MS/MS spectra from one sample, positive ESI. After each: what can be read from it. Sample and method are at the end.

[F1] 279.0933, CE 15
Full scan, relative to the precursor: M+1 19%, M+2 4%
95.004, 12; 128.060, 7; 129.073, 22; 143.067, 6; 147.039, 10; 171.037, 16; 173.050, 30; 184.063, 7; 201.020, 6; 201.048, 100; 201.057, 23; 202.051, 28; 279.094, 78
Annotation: Ion formula C18H16OP+; adduct and structure open. This scan alone may not settle the call. RT 386 s.

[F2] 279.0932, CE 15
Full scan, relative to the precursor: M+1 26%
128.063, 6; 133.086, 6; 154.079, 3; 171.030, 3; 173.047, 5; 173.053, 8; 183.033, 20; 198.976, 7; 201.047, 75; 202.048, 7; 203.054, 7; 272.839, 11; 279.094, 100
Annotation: [M+H]+ of C18H15OP, probably Triphenylphosphine oxide, O=P(c1ccccc1)(c1ccccc1)c1ccccc1. Class: Benzene and substituted derivatives. This scan alone may not settle the call. RT 400 s.
Peak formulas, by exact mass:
- 201.047 C12H10OP+ (*P(=O)(c1ccccc1)c1ccccc1)
- 279.094 C18H16OP+ (precursor)
Chance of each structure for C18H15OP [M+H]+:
- Triphenylphosphine oxide, O=P(c1ccccc1)(c1ccccc1)c1ccccc1: 0.88
- other: 0.12

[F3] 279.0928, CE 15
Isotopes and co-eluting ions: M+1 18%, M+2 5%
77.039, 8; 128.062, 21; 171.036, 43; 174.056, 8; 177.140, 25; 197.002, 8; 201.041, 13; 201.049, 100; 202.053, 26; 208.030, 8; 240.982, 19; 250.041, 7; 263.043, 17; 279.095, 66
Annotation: Ion formula C18H16OP+; adduct and structure open. This scan alone may not settle the call. Much of the strong signal is not assigned to this ion. RT 411 s.

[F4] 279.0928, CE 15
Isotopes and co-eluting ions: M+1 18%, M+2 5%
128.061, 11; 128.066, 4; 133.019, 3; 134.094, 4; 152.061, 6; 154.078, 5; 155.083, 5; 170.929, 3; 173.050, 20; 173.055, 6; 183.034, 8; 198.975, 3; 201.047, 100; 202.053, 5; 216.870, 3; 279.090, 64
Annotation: [M+H]+ of C18H15OP; best candidate, uncertain: Triphenylphosphine oxide, O=P(c1ccccc1)(c1ccccc1)c1ccccc1. Class: Benzene and substituted derivatives. RT 411 s.
Peak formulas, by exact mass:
- 201.047 C12H10OP+
- 279.090 C18H16OP+ (precursor)
Chance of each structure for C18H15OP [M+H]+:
- Triphenylphosphine oxide, O=P(c1ccccc1)(c1ccccc1)c1ccccc1: 0.70
- other: 0.30

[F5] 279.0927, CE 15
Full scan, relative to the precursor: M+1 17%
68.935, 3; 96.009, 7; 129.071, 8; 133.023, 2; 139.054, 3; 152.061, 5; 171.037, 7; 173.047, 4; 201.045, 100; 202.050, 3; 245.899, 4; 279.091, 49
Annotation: [M+H]+ of C18H15OP, probably Triphenylphosphine oxide, O=P(c1ccccc1)(c1ccccc1)c1ccccc1. Class: Benzene and substituted derivatives. RT 422 s.
Peak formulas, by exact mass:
- 201.045 C12H10OP+ (*P(=O)(c1ccccc1)c1ccccc1)
- 279.091 C18H16OP+ (precursor)
Chance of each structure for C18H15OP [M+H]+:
- Triphenylphosphine oxide, O=P(c1ccccc1)(c1ccccc1)c1ccccc1: 0.71
- other: 0.29

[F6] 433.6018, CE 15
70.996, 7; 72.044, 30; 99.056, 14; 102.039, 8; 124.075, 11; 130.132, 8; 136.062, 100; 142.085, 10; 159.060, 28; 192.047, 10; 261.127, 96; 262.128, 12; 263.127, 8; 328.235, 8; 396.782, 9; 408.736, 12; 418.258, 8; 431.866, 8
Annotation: Likely multiply charged ion. Another ion of the same compound would help confirm this. RT 433 s.

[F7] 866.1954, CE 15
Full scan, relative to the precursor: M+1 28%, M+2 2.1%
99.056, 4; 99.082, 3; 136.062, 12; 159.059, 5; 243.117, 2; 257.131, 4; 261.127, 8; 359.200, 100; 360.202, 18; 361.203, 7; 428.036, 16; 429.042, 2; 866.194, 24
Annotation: Tentatively hexanoyl-CoA, CCCCCC(=O)SCCNC(=O)CCNC(=O)C(O)C(C)(C)COP(=O)(O)OP(=O)(O)OCC1OC(n2cnc3c(N)ncnc32)C(O)C1OP(=O)(O)O or a related isomer (C27H46N7O17P3S, [M+H]+). Class: Fatty Acyls. RT 433 s.
Peak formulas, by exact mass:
- 159.059 C6H11N2OS+
- 866.194 C27H47N7O17P3S+ (precursor)
Chance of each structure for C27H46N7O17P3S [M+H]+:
- hexanoyl-CoA, CCCCCC(=O)SCCNC(=O)CCNC(=O)C(O)C(C)(C)COP(=O)(O)OP(=O)(O)OCC1OC(n2cnc3c(N)ncnc32)C(O)C1OP(=O)(O)O: 0.41
- 4-methylpentanoyl-CoA, CC(C)CCC(=O)SCCNC(=O)CCNC(=O)C(O)C(C)(C)COP(=O)(O)OP(=O)(O)OCC1OC(n2cnc3c(N)ncnc32)C(O)C1OP(=O)(O)O: 0.16
- CCC(CC)C(=O)SCCNC(=O)CCNC(=O)C(O)C(C)(C)COP(=O)(O)OP(=O)(O)OCC1OC(n2cnc3c(N)ncnc32)C(O)C1OP(=O)(O)O: 0.07
- CCC(C)CC(=O)SCCNC(=O)CCNC(=O)C(O)C(C)(C)COP(=O)(O)OP(=O)(O)OCC1OC(n2cnc3c(N)ncnc32)C(O)C1OP(=O)(O)O: 0.06
- CCCC(C)C(=O)SCCNC(=O)CCNC(=O)C(O)C(C)(C)COP(=O)(O)OP(=O)(O)OCC1OC(n2cnc3c(N)ncnc32)C(O)C1OP(=O)(O)O: 0.03
- other: 0.27

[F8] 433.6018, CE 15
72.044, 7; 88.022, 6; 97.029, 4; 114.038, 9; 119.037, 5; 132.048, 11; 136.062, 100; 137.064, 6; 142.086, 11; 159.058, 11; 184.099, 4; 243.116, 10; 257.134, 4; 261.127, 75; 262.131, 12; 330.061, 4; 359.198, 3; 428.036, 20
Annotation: Likely multiply charged ion. Another ion of the same compound would help confirm this. RT 433 s.

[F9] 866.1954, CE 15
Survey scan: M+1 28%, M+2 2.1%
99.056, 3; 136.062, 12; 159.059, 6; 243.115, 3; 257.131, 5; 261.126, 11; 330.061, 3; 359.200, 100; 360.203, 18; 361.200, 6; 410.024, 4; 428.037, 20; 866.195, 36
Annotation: Tentatively hexanoyl-CoA, CCCCCC(=O)SCCNC(=O)CCNC(=O)C(O)C(C)(C)COP(=O)(O)OP(=O)(O)OCC1OC(n2cnc3c(N)ncnc32)C(O)C1OP(=O)(O)O or a related isomer (C27H46N7O17P3S, [M+H]+). Class: Fatty Acyls. RT 433 s.
Peak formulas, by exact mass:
- 159.059 C6H11N2OS+
- 866.195 C27H47N7O17P3S+ (precursor)
Chance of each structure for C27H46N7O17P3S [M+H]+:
- hexanoyl-CoA, CCCCCC(=O)SCCNC(=O)CCNC(=O)C(O)C(C)(C)COP(=O)(O)OP(=O)(O)OCC1OC(n2cnc3c(N)ncnc32)C(O)C1OP(=O)(O)O: 0.41
- 4-methylpentanoyl-CoA, CC(C)CCC(=O)SCCNC(=O)CCNC(=O)C(O)C(C)(C)COP(=O)(O)OP(=O)(O)OCC1OC(n2cnc3c(N)ncnc32)C(O)C1OP(=O)(O)O: 0.16
- CCC(CC)C(=O)SCCNC(=O)CCNC(=O)C(O)C(C)(C)COP(=O)(O)OP(=O)(O)OCC1OC(n2cnc3c(N)ncnc32)C(O)C1OP(=O)(O)O: 0.07
- CCC(C)CC(=O)SCCNC(=O)CCNC(=O)C(O)C(C)(C)COP(=O)(O)OP(=O)(O)OCC1OC(n2cnc3c(N)ncnc32)C(O)C1OP(=O)(O)O: 0.06
- CCCC(C)C(=O)SCCNC(=O)CCNC(=O)C(O)C(C)(C)COP(=O)(O)OP(=O)(O)OCC1OC(n2cnc3c(N)ncnc32)C(O)C1OP(=O)(O)O: 0.03
- other: 0.27

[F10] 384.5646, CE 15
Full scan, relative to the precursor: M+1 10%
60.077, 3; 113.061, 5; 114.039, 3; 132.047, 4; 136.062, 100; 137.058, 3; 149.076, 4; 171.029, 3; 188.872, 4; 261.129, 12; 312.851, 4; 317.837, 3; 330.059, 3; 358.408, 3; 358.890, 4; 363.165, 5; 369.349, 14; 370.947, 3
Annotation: Likely multiply charged ion. Another ion of the same compound would help confirm this. RT 433 s.

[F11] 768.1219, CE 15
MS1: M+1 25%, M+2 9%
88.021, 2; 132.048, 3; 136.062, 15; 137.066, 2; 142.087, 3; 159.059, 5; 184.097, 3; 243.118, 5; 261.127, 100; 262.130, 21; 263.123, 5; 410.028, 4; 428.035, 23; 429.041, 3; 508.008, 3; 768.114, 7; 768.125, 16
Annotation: Likely formula C21H36N7O16P3S ([M+H]+, ion C21H37N7O16P3S+). Class: Purine nucleotides. RT 434 s.
Peak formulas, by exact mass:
- 159.059 C6H11N2OS+
- 768.114 C21H37N7O16P3S+ (precursor)
- 768.125 C21H37N7O16P3S+ (precursor)
Chance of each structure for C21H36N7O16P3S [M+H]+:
- Coenzyme a, CC(C)(COP(=O)(O)OP(=O)(O)OCC1OC(n2cnc3c(N)ncnc32)C(O)C1OP(=O)(O)O)C(O)C(=O)NCCC(=O)NCCS: 0.30
- other: 0.70

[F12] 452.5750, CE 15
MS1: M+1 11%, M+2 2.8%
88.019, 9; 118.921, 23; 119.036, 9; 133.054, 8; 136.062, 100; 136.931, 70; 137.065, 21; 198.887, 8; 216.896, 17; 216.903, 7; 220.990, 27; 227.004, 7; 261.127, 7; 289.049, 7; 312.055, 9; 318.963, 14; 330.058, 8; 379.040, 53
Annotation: Likely multiply charged ion. Another ion of the same compound would help confirm this. RT 434 s.

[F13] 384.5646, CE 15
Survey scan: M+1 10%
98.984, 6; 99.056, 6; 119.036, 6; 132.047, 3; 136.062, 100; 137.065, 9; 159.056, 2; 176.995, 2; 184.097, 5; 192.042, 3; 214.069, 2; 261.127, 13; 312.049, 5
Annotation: Likely multiply charged ion. Another ion of the same compound would help confirm this. RT 434 s.

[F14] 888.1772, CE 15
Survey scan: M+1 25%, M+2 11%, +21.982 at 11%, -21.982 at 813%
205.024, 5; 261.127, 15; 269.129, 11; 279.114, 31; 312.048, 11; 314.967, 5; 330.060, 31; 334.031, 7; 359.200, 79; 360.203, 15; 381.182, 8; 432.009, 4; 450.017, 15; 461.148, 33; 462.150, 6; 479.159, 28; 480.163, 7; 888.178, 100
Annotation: Likely formula C27H46N7O17P3S ([M+Na]+, ion C27H46N7NaO17P3S+). RT 435 s.
Chance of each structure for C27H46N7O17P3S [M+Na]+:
- hexanoyl-CoA, CCCCCC(=O)SCCNC(=O)CCNC(=O)C(O)C(C)(C)COP(=O)(O)OP(=O)(O)OCC1OC(n2cnc3c(N)ncnc32)C(O)C1OP(=O)(O)O: 0.14
- 4-methylpentanoyl-CoA, CC(C)CCC(=O)SCCNC(=O)CCNC(=O)C(O)C(C)(C)COP(=O)(O)OP(=O)(O)OCC1OC(n2cnc3c(N)ncnc32)C(O)C1OP(=O)(O)O: 0.07
- CCC(C)CC(=O)SCCNC(=O)CCNC(=O)C(O)C(C)(C)COP(=O)(O)OP(=O)(O)OCC1OC(n2cnc3c(N)ncnc32)C(O)C1OP(=O)(O)O: 0.04
- CCC(CC)C(=O)SCCNC(=O)CCNC(=O)C(O)C(C)(C)COP(=O)(O)OP(=O)(O)OCC1OC(n2cnc3c(N)ncnc32)C(O)C1OP(=O)(O)O: 0.03
- other: 0.72

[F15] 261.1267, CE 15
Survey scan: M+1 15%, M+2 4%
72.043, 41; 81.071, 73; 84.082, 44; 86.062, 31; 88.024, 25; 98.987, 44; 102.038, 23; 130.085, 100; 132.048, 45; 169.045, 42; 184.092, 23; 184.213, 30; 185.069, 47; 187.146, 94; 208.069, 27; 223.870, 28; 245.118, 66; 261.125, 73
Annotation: Ranked ion formulas (unconfirmed): C11H21N2O3S+ (56% of fragment height). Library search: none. RT 437 s.

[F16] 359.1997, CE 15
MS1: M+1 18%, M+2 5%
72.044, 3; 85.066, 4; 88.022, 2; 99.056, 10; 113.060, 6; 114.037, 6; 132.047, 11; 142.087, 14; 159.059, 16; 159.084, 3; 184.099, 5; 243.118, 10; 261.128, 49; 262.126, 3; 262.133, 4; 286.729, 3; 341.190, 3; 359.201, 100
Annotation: Ranked ion formulas (unconfirmed): C17H31N2O4S+ (97% of fragment height). Top candidate: [M+H]+ of C17H30N2O4S. Assuming C17H31N2O4S+: assigned ions: 341.190 C17H29N2O3S+, 262.126 C15H20NOS+, 159.084 C8H15OS+, 159.059 C6H11N2OS+, 142.087 C7H12NO2+, 132.047 C5H10NOS+, 114.037 C5H8NS+, 113.060 C6H9O2+, 99.056 C4H7N2O+, 88.022 C3H6NS+, 85.066 C5H9O+, 72.044 C3H6NO+. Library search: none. RT 438 s.

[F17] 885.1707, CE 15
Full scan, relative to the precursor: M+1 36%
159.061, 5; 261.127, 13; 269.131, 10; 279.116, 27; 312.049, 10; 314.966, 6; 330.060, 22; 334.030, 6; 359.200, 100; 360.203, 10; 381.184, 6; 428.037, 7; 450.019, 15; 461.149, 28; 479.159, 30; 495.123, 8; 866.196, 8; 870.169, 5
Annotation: Likely multiply charged ion. Another ion of the same compound would help confirm this. RT 440 s.

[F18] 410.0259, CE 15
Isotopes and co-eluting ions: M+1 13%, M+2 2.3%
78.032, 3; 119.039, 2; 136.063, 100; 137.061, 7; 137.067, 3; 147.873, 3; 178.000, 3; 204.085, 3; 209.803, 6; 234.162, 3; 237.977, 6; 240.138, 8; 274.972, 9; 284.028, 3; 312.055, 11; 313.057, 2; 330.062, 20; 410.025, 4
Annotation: Likely formula C10H13N5O9P2 ([M+H]+, ion C10H14N5O9P2+). RT 440 s.

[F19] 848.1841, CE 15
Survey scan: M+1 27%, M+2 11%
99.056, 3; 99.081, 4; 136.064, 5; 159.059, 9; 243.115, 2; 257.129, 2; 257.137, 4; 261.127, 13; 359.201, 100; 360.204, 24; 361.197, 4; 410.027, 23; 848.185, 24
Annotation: Ion formula probably C27H45N7O16P3S+. RT 442 s.
Peak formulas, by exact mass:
- 99.081 C6H11O+
- 159.059 C6H11N2OS+
- 848.185 C27H45N7O16P3S+ (precursor)
Chance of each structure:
- hexanoyl-CoA, CCCCCC(=O)SCCNC(=O)CCNC(=O)C(O)C(C)(C)COP(=O)(O)OP(=O)(O)OCC1OC(n2cnc3c(N)ncnc32)C(O)C1OP(=O)(O)O as [M+H-H2O]+: 0.10
- CCCCCC(=O)SCCNC(=O)CCNC(=O)C(O)C(C)(C)COP(=O)(O)OP(=O)(O)OCC1OC(n2cnc3c(N)ncnc32)=CC1OP(=O)(O)O as [M+H]+ (in silico): 0.09
- other: 0.81

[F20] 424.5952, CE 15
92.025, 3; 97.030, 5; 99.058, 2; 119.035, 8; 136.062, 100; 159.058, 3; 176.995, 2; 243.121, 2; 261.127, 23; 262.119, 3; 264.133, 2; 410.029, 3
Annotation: Likely multiply charged ion. Another ion of the same compound would help confirm this. RT 442 s.

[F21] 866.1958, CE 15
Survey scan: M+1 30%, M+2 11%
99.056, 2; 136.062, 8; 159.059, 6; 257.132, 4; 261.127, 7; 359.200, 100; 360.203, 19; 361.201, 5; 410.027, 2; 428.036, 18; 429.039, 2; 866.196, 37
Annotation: Tentatively hexanoyl-CoA, CCCCCC(=O)SCCNC(=O)CCNC(=O)C(O)C(C)(C)COP(=O)(O)OP(=O)(O)OCC1OC(n2cnc3c(N)ncnc32)C(O)C1OP(=O)(O)O or a related isomer (C27H46N7O17P3S, [M+H]+). Class: Fatty Acyls. RT 444 s.
Peak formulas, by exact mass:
- 159.059 C6H11N2OS+
- 866.196 C27H47N7O17P3S+ (precursor)
Chance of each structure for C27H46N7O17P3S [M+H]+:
- hexanoyl-CoA, CCCCCC(=O)SCCNC(=O)CCNC(=O)C(O)C(C)(C)COP(=O)(O)OP(=O)(O)OCC1OC(n2cnc3c(N)ncnc32)C(O)C1OP(=O)(O)O: 0.41
- 4-methylpentanoyl-CoA, CC(C)CCC(=O)SCCNC(=O)CCNC(=O)C(O)C(C)(C)COP(=O)(O)OP(=O)(O)OCC1OC(n2cnc3c(N)ncnc32)C(O)C1OP(=O)(O)O: 0.16
- CCC(CC)C(=O)SCCNC(=O)CCNC(=O)C(O)C(C)(C)COP(=O)(O)OP(=O)(O)OCC1OC(n2cnc3c(N)ncnc32)C(O)C1OP(=O)(O)O: 0.07
- CCC(C)CC(=O)SCCNC(=O)CCNC(=O)C(O)C(C)(C)COP(=O)(O)OP(=O)(O)OCC1OC(n2cnc3c(N)ncnc32)C(O)C1OP(=O)(O)O: 0.06
- CCCC(C)C(=O)SCCNC(=O)CCNC(=O)C(O)C(C)(C)COP(=O)(O)OP(=O)(O)OCC1OC(n2cnc3c(N)ncnc32)C(O)C1OP(=O)(O)O: 0.03
- other: 0.27

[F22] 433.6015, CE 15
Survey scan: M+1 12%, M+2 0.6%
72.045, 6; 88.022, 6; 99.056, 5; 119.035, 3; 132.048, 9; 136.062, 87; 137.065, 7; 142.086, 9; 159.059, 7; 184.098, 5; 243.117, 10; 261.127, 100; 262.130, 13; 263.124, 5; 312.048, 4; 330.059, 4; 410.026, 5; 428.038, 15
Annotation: Likely multiply charged ion. Another ion of the same compound would help confirm this. RT 444 s.

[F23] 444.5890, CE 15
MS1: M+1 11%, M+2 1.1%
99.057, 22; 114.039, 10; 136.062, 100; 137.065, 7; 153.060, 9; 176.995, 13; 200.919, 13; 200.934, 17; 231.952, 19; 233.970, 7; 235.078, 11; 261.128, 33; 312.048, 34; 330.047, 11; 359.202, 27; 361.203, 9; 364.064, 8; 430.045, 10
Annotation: Likely multiply charged ion. Another ion of the same compound would help confirm this. RT 444 s.

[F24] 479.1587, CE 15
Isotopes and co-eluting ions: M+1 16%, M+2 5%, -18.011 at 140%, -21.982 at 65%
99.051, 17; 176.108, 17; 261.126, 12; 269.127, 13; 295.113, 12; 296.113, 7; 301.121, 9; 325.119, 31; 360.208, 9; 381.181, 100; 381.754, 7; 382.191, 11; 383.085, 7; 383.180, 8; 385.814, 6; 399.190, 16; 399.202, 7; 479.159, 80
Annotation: Neutral losses: HPO3 to 399.190, H3PO4 to 381.181. Ranked ion formulas (unconfirmed): C17H33N2NaO8PS+ (93% of fragment height). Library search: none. RT 444 s.

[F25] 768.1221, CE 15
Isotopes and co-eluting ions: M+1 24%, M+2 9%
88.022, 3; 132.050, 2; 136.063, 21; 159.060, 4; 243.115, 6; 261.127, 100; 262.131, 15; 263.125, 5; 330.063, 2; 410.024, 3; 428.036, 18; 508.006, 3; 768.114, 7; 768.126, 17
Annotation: Likely formula C21H36N7O16P3S ([M+H]+, ion C21H37N7O16P3S+). Class: Purine nucleotides. RT 445 s.
Peak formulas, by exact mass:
- 159.060 C6H11N2OS+
- 768.114 C21H37N7O16P3S+ (precursor)
- 768.126 C21H37N7O16P3S+ (precursor)
Chance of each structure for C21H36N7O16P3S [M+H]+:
- Coenzyme a, CC(C)(COP(=O)(O)OP(=O)(O)OCC1OC(n2cnc3c(N)ncnc32)C(O)C1OP(=O)(O)O)C(O)C(=O)NCCC(=O)NCCS: 0.30
- other: 0.70

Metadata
MS platform: Waters SYNAPT G2-S
